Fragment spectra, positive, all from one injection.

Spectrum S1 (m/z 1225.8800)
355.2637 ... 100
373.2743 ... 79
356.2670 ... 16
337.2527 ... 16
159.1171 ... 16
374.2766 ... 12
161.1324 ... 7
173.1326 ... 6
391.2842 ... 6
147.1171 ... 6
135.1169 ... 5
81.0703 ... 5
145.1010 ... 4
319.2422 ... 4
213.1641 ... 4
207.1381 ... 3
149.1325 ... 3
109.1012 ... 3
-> Low-mass fragments fit 173.1326 C13H17+, 161.1324 C12H17+, 159.1171 C12H15+, 147.1171 C11H15+. No confident formula. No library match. RT 3.9 min.

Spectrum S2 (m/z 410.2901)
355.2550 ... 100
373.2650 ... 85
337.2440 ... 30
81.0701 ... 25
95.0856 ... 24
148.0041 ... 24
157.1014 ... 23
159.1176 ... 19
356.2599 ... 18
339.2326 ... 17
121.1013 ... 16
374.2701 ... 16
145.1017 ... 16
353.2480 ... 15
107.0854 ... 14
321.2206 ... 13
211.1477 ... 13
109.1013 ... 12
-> Low-mass fragments fit 159.1176 C12H15+, 157.1014 C12H13+, 145.1017 C11H13+, 121.1013 C9H13+, 109.1013 C8H13+, 107.0854 C8H11+, 95.0856 C7H11+, 81.0701 C6H9+. No confident formula. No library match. RT 3.7 min.

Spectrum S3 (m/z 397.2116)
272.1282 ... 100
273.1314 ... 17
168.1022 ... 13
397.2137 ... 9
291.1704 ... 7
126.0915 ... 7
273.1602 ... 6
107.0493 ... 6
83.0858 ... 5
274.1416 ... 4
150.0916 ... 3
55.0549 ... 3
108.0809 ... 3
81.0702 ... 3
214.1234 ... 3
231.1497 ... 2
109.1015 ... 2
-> Low-mass fragments fit 83.0858 C6H11+. Candidate ion formulas, none certain: C23H29N2O4+ (score 0.22, explains 79%). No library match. RT 3.8 min.

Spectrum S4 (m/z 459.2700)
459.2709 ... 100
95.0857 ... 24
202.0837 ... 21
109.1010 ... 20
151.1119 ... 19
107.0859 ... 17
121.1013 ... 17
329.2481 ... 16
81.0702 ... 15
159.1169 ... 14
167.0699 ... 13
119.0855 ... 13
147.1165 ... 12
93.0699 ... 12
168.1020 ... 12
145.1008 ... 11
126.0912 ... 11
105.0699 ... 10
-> Low-mass fragments fit 159.1169 C12H15+, 147.1165 C11H15+, 145.1008 C11H13+, 121.1013 C9H13+, 119.0855 C9H11+, 109.1010 C8H13+, 107.0859 C8H11+, 105.0699 C8H9+, 95.0857 C7H11+, 93.0699 C7H9+, 81.0702 C6H9+. Candidate ion formulas, none certain: C22H39N2O8+ (score 0.26, explains 95%). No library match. RT 3.7 min.

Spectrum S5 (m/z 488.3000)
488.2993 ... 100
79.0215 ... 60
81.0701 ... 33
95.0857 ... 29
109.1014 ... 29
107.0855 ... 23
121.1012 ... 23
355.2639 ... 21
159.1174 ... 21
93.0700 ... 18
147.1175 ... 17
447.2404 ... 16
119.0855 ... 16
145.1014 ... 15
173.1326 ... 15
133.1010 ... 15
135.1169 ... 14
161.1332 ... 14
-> Ion formula probably C26H43NNaO6+. Likely class: Steroids and steroid derivatives. This ion alone may not settle the call. RT 3.9 min.
Peak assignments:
- 488.2993 = precursor
- 355.2639 = C24H35O2+
- 173.1326 = C13H17+
- 161.1332 = C12H17+
- 159.1174 = C12H15+
- 147.1175 = C11H15+
- 145.1014 = C11H13+
- 135.1169 = C10H15+
- 133.1010 = C10H13+
- 121.1012 = C9H13+
- 119.0855 = C9H11+
- 109.1014 = C8H13+
- 107.0855 = C8H11+
- 95.0857 = C7H11+
- 93.0700 = C7H9+
- 81.0701 = C6H9+

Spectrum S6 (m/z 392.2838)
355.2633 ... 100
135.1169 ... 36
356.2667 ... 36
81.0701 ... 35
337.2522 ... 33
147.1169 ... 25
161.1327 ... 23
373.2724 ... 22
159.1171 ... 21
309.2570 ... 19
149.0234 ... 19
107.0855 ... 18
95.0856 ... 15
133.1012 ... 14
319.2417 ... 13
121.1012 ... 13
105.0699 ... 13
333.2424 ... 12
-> Low-mass fragments fit 161.1327 C12H17+, 159.1171 C12H15+, 147.1169 C11H15+, 135.1169 C10H15+, 133.1012 C10H13+, 121.1012 C9H13+, 107.0855 C8H11+, 105.0699 C8H9+, 95.0856 C7H11+, 81.0701 C6H9+. No confident formula. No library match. RT 3.7 min.

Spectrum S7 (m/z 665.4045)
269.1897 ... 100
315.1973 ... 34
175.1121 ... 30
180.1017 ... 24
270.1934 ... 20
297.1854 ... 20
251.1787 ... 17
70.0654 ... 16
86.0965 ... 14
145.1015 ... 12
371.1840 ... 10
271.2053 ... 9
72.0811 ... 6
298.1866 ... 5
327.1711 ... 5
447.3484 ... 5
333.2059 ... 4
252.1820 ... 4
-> Low-mass fragments fit 145.1015 C11H13+, 86.0965 C5H12N+, 72.0811 C4H10N+, 70.0654 C4H8N+. Often a marker: 70.0654 (proline immonium); isomers are possible. No confident formula. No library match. RT 3.4 min.

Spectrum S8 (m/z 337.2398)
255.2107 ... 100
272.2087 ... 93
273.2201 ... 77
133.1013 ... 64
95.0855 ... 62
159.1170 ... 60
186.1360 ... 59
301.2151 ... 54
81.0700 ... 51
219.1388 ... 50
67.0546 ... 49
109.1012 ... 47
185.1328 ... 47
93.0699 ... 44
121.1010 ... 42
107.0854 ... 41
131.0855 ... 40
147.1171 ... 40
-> Low-mass fragments fit 159.1170 C12H15+, 147.1171 C11H15+, 133.1013 C10H13+, 131.0855 C10H11+, 121.1010 C9H13+, 109.1012 C8H13+, 107.0854 C8H11+, 95.0855 C7H11+, 93.0699 C7H9+, 81.0700 C6H9+, 67.0546 C5H7+. No confident formula. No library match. RT 3.7 min.

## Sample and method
Organism or sample type: Rattus norvegicus
Acquired on: Q Exactive
Preparation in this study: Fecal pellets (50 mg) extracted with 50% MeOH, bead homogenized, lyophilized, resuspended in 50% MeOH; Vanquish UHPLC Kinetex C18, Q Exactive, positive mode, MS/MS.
Material: feces
Study: ONR RatStudy
Tags: Sleep Deprivation
